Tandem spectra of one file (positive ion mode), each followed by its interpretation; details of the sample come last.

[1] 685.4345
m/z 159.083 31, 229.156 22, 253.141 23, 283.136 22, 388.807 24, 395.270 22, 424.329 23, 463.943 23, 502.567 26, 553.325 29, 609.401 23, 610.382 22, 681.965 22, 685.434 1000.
Ion formula probably C42H63NaO4P+. Another ion of the same compound would help confirm this. tR 524 s.

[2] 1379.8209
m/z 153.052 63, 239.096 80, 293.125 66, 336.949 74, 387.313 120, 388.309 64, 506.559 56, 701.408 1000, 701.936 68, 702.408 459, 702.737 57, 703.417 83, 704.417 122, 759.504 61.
Ion formula probably C68H124NaO26+. Another ion of the same compound would help confirm this. Much of the strong signal is not assigned to this ion. tR 457 s.

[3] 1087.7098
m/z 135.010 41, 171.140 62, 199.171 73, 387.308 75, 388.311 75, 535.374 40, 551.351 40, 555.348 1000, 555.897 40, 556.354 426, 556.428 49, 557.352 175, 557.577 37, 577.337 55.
Ion formula probably C56H104NaO18+. Another ion of the same compound would help confirm this. Much of the strong signal is not assigned to this ion. tR 491 s.

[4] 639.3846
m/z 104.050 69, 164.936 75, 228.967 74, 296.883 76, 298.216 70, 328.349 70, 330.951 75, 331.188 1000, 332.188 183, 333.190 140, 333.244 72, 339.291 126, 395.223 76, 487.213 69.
Ion formula probably C36H56NaO8+. tR 402 s.
Peak assignments: m/z 395.223 C25H31O4+ | m/z 339.291 C21H39O3+

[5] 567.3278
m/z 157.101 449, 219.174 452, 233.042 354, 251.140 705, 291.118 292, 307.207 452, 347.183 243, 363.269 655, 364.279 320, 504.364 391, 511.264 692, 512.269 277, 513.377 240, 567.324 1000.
Mass differences fit C4H8 to 511.264. By mass alone: 157.101 C12H13+. No confident formula. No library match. tR 570 s.

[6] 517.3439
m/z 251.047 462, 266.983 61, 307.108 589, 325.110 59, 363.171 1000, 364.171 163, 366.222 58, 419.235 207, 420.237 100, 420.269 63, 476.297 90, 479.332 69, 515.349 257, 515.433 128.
C31H50O4P+; most likely C31H49O4P as [M+H]+. No structure assigned. tR 625 s.
Ranked candidates for C31H49O4P [M+H]+: 0.14 CC(C)OP(=O)(Oc1ccc(C(C)(C)C)cc1C(C)(C)C)Oc1ccc(C(C)(C)C)cc1C(C)(C)C (in silico) | 0.06 CCCOP(=O)(Oc1ccc(C(C)(C)C)cc1C(C)(C)C)Oc1ccc(C(C)(C)C)cc1C(C)(C)C (in silico) | 0.80 other
Peak assignments: m/z 419.235 C24H36O4P+ | m/z 363.171 C20H28O4P+ | m/z 307.108 C16H20O4P+

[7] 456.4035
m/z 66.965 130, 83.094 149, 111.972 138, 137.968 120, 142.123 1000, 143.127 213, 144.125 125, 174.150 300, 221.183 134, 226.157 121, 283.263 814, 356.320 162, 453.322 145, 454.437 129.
Ion formula probably C27H54NO4+. Much of the strong signal is not assigned to this ion. tR 616 s.

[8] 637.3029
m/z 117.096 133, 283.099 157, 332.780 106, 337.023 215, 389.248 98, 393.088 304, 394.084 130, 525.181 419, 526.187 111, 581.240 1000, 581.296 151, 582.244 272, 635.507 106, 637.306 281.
Ion formula probably C23H46N6NaO13+. tR 521 s.
Peak assignments: m/z 637.306 C23H46N6NaO13+ precursor | m/z 581.296 C22H46N4NaO12+ | m/z 581.240 C19H38N6NaO13+ | m/z 393.088 C10H18N4NaO11+

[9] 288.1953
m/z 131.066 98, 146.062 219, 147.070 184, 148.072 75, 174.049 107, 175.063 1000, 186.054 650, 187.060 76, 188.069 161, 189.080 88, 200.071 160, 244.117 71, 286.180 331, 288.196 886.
Ion formula probably C18H26NO2+. A better scan would help confirm this. tR 606 s.

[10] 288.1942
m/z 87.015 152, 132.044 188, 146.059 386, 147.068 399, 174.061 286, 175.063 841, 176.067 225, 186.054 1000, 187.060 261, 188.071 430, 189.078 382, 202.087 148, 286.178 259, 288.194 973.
Ion formula probably C18H26NO2+. tR 586 s.

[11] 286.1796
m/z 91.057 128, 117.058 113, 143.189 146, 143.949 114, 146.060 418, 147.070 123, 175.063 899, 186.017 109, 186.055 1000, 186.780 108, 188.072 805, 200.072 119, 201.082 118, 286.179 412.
C18H24NO2+; most likely C18H23NO2 as [M+H]+. No structure assigned. tR 627 s.
Ranked candidates for C18H23NO2 [M+H]+: 0.21 1-hydroxy-2-(non-1-en-1-yl)quinolin-4-one, CCCCCCCC=Cc1cc(=O)c2ccccc2n1O | 0.06 3-(3-cyclohexylpropyl)-4-hydroxy-1H-quinolin-2-one, O=c1[nH]c2ccccc2c(O)c1CCCC1CCCCC1 | 0.73 other
Peak assignments: m/z 286.179 C18H24NO2+ precursor | m/z 186.055 C11H8NO2+ | m/z 146.060 C9H8NO+

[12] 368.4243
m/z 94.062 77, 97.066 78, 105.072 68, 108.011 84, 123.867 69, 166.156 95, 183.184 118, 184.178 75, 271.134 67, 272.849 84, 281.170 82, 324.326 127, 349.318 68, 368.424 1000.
Ion formula probably C25H54N+. tR 619 s.

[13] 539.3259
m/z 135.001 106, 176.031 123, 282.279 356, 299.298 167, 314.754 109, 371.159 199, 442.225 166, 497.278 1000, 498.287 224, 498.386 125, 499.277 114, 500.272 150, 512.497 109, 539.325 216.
Composition C31H49NaO4P+; not identified further. Another ion of the same compound would help confirm this. tR 622 s.

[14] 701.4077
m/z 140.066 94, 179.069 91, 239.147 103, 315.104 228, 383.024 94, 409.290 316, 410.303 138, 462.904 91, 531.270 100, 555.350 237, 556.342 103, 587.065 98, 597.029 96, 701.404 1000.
Composition C34H62NaO13+; not identified further. A better scan would help confirm this. tR 453 s.

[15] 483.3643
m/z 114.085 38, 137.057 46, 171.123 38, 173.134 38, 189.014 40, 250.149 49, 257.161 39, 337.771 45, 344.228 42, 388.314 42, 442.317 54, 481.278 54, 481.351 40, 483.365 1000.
Ion formula probably C26H52NaO6+. Another ion of the same compound would help confirm this. tR 581 s.

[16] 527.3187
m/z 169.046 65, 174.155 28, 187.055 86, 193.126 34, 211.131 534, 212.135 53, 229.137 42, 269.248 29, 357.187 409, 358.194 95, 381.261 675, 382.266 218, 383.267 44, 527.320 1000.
[M+Na]+ of C26H48O9; probably Rha-C10-C10, CCCCCCCC(CC(=O)O)OC(=O)CC(CCCCCCC)OC1OC(C)C(O)C(O)C1O or a near isomer. tR 448 s.
Ranked candidates for C26H48O9 [M+Na]+: 0.79 Rha-C10-C10, CCCCCCCC(CC(=O)O)OC(=O)CC(CCCCCCC)OC1OC(C)C(O)C(O)C1O | 0.21 other
Peak assignments: m/z 527.320 C26H48NaO9+ precursor | m/z 381.261 C20H38NaO5+ | m/z 269.248 C17H33O2+ | m/z 169.046 C6H10NaO4+

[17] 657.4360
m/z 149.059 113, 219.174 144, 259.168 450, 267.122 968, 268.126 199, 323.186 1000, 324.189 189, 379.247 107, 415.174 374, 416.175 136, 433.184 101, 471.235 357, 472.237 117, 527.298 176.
[M+H]+ of C39H60O8; best candidate, uncertain: CC(C)(C)c1cc(CCC(=O)OCC(CO)(CO)COC(=O)CCc2cc(C(C)(C)C)c(O)c(C(C)(C)C)c2)cc(C(C)(C)C)c1O. Class: Benzene and substituted derivatives. tR 513 s.
Ranked candidates for C39H60O8 [M+H]+: 0.62 CC(C)(C)c1cc(CCC(=O)OCC(CO)(CO)COC(=O)CCc2cc(C(C)(C)C)c(O)c(C(C)(C)C)c2)cc(C(C)(C)C)c1O | 0.07 CC(C)(C)c1cc(CCC(=O)OCC(C)(COC(=O)CCc2cc(C(C)(C)C)c(O)c(C(C)(C)C)c2)C(O)O)cc(C(C)(C)C)c1O | 0.31 other
Peak assignments: m/z 527.298 C31H43O7+ | m/z 471.235 C27H35O7+ | m/z 433.184 C23H29O8+ | m/z 415.174 C23H27O7+ | m/z 379.247 C22H35O5+ | m/z 323.186 C18H27O5+ | m/z 267.122 C14H19O5+ | m/z 259.168 C17H23O2+ | m/z 219.174 C15H23O+ | m/z 149.059 C9H9O2+

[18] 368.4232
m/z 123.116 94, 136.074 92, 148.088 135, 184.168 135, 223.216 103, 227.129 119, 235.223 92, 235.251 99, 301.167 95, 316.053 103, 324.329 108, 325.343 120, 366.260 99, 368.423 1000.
Ion formula probably C25H54N+. A better scan would help confirm this. tR 553 s.

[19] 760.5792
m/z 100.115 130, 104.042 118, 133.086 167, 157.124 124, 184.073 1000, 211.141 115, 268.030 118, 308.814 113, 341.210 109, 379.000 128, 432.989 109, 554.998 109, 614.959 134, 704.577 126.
Ion formula probably C42H83NO8P+. A better scan would help confirm this. tR 565 s.

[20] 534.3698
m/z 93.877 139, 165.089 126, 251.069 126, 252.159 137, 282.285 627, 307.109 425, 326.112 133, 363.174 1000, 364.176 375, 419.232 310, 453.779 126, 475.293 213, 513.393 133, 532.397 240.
Composition C31H53NO4P+; not identified further. Another ion of the same compound would help confirm this. tR 625 s.

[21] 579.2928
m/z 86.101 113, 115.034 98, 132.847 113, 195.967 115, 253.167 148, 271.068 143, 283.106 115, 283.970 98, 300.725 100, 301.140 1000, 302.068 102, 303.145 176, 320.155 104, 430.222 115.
Ion formula probably C32H44NaO8+. tR 444 s.
Peak assignments: m/z 303.145 C14H23O7+ | m/z 283.106 C19H16NaO+

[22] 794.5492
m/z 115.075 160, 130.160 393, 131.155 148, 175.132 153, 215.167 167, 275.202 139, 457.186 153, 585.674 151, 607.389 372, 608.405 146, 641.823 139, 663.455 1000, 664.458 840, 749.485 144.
Mass differences fit C2H7N to 749.485. By mass alone: 131.155 C7H19N2+. No confident formula. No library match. tR 622 s.

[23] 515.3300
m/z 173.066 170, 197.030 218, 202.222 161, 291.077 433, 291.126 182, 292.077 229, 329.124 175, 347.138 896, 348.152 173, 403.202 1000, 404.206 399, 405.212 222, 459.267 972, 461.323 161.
Ion formula probably C31H48O4P+. A better scan would help confirm this. tR 574 s.

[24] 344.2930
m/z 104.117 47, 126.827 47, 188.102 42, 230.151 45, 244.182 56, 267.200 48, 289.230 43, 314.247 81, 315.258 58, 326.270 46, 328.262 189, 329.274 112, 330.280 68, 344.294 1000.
By mass alone: 104.117 C4H14N3+. No confident formula. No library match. tR 616 s.

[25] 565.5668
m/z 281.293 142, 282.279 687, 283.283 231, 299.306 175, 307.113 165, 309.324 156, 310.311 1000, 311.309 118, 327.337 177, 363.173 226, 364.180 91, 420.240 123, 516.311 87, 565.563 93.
C36H73N2O2+; most likely C36H72N2O2 as [M+H]+. No structure assigned. tR 626 s.
Ranked candidates for C36H72N2O2 [M+H]+: 0.21 N-[2-(hexadecanoylamino)ethyl]octadecanamide, CCCCCCCCCCCCCCCCCC(=O)NCCNC(=O)CCCCCCCCCCCCCCC | 0.18 N-[4-(hexadecanoylamino)butyl]hexadecanamide, CCCCCCCCCCCCCCCC(=O)NCCCCNC(=O)CCCCCCCCCCCCCCC | 0.61 other
Peak assignments: m/z 565.563 C36H73N2O2+ precursor | m/z 327.337 C20H43N2O+ | m/z 310.311 C20H40NO+ | m/z 309.324 C20H41N2+ | m/z 299.306 C18H39N2O+ | m/z 282.279 C18H36NO+ | m/z 281.293 C18H37N2+

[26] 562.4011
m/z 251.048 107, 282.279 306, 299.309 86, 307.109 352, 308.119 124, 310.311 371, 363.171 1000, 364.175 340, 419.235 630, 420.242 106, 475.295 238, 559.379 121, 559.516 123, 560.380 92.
Ion formula probably C33H57NO4P+. tR 623 s.
Peak assignments: m/z 475.295 C28H44O4P+ | m/z 419.235 C24H36O4P+ | m/z 363.171 C20H28O4P+ | m/z 310.311 C20H40NO+ | m/z 282.279 C18H36NO+

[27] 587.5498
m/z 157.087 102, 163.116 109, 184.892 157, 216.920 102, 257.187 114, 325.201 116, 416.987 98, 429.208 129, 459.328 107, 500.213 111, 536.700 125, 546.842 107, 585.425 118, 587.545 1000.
Ion formula probably C36H72N2NaO2+. Another ion of the same compound would help confirm this. tR 625 s.

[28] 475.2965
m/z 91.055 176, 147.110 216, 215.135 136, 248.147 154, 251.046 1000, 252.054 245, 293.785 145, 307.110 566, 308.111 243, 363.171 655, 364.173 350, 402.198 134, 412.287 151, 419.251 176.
Ion formula probably C28H44O4P+. tR 500 s.

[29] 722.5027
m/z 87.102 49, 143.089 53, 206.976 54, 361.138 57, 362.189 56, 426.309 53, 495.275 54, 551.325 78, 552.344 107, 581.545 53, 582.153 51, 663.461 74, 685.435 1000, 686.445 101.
Ion formula probably C39H74NNaO7P+. Another ion of the same compound would help confirm this. Much of the strong signal is not assigned to this ion. tR 531 s.

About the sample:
Study organism: Homo sapiens
Acquired on: maXis
Preparation in this study: Isolates grown on Todd Hewitt agar plates, extracted and analyzed by LC-MS on a maXis qTOF.
Medium: Todd Hewitt agar
Material: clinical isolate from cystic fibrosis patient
Dataset: CF Strains Todd Hewitt Agar
Keywords: Cystic fibrosis, bacterial isolates
